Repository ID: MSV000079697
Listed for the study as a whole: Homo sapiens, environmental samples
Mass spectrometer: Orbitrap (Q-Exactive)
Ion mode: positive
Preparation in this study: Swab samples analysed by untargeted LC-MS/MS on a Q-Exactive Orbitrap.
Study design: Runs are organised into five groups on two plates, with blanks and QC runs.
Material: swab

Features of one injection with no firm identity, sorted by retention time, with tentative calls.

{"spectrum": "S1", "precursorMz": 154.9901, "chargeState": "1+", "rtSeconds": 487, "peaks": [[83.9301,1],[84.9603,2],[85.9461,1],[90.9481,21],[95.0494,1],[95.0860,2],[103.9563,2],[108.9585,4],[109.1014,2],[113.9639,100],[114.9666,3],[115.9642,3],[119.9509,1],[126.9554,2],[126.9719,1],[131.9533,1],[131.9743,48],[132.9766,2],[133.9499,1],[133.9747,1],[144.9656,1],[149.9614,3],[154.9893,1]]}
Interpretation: Likely inorganic or metal-containing ion.

{"spectrum": "S2", "precursorMz": 211.0965, "chargeState": "1+", "rtSeconds": 487, "peaks": [[81.0710,5,"C6H9+"],[84.9610,7],[95.0505,8],[95.0870,7],[99.0445,13,"C5H7O2+"],[99.9884,8],[105.0338,61,"C7H5O+"],[106.0377,5],[107.0869,6],[109.0659,3],[109.1021,4,"C8H13+"],[113.9644,4],[117.9986,3],[125.0611,3],[133.1029,6],[135.0822,7],[149.0596,100,"C9H9O2+"],[150.0631,14],[153.0932,9],[167.0724,6],[175.1136,3],[188.9271,8],[190.9367,6],[193.1252,6],[193.9327,10],[200.9216,13],[206.9804,3],[211.0970,3,"precursor"]]}
Interpretation: [M+H]+ of C11H14O4; best candidate, uncertain: 2-(2-Hydroxyethoxy)ethyl benzoate, O=C(OCCOCCO)c1ccccc1. Class: Benzene and substituted derivatives.
Possible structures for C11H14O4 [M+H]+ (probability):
2-(2-Hydroxyethoxy)ethyl benzoate, O=C(OCCOCCO)c1ccccc1 0.54
other 0.46

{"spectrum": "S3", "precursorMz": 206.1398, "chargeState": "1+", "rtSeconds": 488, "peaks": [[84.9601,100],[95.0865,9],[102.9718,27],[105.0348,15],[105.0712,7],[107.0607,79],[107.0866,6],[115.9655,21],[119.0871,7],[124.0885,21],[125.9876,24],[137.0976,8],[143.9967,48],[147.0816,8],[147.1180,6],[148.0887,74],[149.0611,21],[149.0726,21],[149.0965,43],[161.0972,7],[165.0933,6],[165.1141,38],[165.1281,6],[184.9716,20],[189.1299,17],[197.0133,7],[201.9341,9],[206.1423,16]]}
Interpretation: Tentative composition C10H16N5+. This spectrum alone may not be enough to confirm it. Much of the strong signal is not assigned to this ion.

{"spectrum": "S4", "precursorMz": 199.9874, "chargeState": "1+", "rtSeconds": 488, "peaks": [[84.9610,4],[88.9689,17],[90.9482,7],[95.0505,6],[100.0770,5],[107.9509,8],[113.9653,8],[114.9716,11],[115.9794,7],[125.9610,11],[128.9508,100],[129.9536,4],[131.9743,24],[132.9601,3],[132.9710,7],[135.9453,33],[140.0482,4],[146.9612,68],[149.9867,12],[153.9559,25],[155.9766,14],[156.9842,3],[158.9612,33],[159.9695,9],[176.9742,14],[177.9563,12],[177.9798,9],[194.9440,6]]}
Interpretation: Likely inorganic or metal-containing ion.

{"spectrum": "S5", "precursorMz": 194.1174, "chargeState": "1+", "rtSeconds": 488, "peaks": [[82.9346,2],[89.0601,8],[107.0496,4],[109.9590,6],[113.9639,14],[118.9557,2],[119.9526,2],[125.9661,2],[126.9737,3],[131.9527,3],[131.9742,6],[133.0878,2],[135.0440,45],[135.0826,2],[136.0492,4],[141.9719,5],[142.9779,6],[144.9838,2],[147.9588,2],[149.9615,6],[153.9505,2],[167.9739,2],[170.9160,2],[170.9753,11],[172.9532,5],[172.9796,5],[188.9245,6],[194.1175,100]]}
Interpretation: Tentative composition C11H16NO2+.

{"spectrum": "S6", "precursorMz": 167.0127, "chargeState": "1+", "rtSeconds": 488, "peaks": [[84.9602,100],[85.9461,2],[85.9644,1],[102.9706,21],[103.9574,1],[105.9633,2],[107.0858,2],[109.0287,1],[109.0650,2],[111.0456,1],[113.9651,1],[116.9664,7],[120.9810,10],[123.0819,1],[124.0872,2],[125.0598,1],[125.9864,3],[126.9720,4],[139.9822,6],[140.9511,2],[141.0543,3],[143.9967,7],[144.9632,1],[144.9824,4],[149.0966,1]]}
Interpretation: Likely inorganic or metal-containing ion.

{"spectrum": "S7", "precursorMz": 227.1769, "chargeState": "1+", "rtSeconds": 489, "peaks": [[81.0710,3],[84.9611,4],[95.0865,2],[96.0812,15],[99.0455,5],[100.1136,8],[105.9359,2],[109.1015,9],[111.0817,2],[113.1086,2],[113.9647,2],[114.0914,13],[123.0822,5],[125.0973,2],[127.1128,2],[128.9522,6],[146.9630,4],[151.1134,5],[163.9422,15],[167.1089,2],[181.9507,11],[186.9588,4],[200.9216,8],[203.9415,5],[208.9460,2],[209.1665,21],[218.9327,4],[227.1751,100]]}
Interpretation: Tentative composition C12H23N2O2+.

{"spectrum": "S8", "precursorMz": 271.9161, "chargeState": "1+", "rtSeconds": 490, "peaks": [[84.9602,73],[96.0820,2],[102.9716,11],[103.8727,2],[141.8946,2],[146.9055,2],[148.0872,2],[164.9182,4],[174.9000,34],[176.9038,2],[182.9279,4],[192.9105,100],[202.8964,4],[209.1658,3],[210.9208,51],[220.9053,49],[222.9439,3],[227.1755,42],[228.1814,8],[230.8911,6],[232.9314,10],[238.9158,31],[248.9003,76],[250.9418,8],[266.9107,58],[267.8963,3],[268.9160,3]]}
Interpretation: Likely inorganic or metal-containing ion.

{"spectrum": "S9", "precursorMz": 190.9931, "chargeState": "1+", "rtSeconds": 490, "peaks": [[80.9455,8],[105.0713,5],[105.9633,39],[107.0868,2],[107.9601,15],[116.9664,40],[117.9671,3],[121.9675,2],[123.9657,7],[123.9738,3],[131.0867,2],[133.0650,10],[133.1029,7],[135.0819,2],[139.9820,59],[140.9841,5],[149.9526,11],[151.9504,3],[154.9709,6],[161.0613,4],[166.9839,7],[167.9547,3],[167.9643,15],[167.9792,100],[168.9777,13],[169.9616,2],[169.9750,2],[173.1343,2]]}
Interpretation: Likely inorganic or metal-containing ion.

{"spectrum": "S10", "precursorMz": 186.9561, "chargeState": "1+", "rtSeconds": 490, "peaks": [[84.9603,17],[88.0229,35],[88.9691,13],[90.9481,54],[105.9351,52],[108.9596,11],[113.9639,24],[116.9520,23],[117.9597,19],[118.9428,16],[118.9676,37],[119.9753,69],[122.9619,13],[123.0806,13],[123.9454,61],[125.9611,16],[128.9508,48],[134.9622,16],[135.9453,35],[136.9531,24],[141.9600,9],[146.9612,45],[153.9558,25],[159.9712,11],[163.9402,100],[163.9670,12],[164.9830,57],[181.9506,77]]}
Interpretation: Likely inorganic or metal-containing ion.

{"spectrum": "S11", "precursorMz": 239.1276, "chargeState": "1+", "rtSeconds": 490, "peaks": [[81.0711,17],[84.9609,19],[89.0601,61,"C4H9O2+"],[95.0502,16,"C6H7O+"],[95.0865,9,"C7H11+"],[99.0454,19],[105.0337,97,"C7H5O+"],[106.0382,5],[109.1025,5],[123.0817,8],[125.0970,6],[133.0874,29],[153.0919,9,"C9H13O2+"],[155.9761,7],[163.0751,100,"C10H11O2+"],[164.0808,6],[178.9531,6],[179.1080,5],[181.0518,7],[194.9460,32],[195.1254,37],[200.0692,7],[200.9200,9],[216.8935,9],[217.9624,24],[221.1192,7],[234.9051,5],[239.1295,17,"precursor"]]}
Interpretation: Ion C13H19O4+, likely [M+H]+ of C13H18O4; structure open. Class: Benzene and substituted derivatives. This scan alone may not settle the call.

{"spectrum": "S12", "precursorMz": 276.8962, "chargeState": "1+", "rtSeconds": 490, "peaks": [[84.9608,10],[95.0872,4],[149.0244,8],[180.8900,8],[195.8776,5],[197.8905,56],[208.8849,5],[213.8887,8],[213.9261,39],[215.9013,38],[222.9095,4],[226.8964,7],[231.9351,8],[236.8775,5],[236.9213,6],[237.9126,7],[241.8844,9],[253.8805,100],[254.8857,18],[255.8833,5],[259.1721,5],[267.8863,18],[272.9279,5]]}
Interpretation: Likely inorganic or metal-containing ion.

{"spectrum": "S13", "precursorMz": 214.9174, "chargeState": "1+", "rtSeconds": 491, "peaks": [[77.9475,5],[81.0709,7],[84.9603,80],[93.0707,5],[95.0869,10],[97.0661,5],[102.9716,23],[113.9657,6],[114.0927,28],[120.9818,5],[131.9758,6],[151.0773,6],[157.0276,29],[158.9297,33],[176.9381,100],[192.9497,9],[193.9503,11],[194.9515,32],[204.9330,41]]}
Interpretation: Likely inorganic or metal-containing ion.

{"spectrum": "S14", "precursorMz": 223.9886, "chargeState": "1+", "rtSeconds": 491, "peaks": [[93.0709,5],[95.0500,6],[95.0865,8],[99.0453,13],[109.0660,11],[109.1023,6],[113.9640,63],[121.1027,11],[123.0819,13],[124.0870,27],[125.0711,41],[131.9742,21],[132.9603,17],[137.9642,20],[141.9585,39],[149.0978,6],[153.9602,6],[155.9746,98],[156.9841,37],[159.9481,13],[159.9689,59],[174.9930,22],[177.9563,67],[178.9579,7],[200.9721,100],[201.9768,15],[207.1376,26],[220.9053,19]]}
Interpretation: Likely inorganic or metal-containing ion.

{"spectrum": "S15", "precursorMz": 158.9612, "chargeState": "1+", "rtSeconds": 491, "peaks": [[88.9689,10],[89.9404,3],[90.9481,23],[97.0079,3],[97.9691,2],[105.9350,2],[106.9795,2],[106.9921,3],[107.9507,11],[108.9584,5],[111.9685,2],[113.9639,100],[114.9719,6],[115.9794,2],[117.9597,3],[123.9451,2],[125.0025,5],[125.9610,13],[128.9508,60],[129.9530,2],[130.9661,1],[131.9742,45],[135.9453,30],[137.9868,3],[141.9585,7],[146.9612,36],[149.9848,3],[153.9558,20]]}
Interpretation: Likely inorganic or metal-containing ion.

{"spectrum": "S16", "precursorMz": 178.1225, "chargeState": "1+", "rtSeconds": 491, "peaks": [[88.0227,2],[91.0547,15,"C7H7+"],[96.9387,1],[98.9856,4],[102.9493,1],[105.0710,2],[113.9651,4],[119.0493,51,"C8H7O+"],[120.0541,4],[126.9731,2],[128.9524,4],[131.9745,7],[132.9603,3],[132.9710,5],[133.0665,4],[133.1023,2],[136.9315,1],[141.9610,4],[147.0459,14],[149.9863,3],[154.9436,4],[155.9745,17],[156.9775,1],[159.9706,1],[161.0595,8],[172.9524,15],[174.9870,3],[178.1225,100,"precursor"]]}
Interpretation: Tentative composition C11H16NO+.

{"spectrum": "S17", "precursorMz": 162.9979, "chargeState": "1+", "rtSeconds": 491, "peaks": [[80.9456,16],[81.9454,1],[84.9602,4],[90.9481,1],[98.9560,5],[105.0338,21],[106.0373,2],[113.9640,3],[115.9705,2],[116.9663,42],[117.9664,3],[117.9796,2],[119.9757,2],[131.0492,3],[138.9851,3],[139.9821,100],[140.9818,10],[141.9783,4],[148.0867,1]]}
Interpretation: Likely inorganic or metal-containing ion.

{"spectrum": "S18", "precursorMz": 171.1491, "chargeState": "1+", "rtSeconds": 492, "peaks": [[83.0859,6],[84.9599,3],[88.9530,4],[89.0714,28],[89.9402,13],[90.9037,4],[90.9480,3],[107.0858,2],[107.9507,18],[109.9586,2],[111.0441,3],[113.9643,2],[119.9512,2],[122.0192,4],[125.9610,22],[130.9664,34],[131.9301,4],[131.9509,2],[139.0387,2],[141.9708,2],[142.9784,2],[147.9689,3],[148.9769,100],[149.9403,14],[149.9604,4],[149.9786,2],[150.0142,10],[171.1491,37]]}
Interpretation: Tentative composition C9H19N2O+. This spectrum alone may not be enough to confirm it. Much of the strong signal is not assigned to this ion.

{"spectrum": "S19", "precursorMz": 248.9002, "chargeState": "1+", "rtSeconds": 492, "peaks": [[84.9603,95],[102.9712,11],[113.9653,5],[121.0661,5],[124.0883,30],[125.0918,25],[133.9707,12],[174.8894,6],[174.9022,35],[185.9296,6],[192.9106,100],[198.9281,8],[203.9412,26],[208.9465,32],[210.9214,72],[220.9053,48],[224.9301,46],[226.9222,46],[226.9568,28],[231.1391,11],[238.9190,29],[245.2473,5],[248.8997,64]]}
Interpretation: Likely inorganic or metal-containing ion.
